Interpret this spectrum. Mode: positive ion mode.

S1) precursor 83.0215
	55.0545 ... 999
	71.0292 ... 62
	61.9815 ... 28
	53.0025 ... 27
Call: Ion formula probably CH4N2NaO+. A better scan would help confirm this. Much of the strong signal is not assigned to this ion. It comes off at 5.7 min.

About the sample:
Sample origin: Homo sapiens
Treatment: vegan diet
Method: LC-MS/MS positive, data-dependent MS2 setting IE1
Extract: wet
Material: stool
Study: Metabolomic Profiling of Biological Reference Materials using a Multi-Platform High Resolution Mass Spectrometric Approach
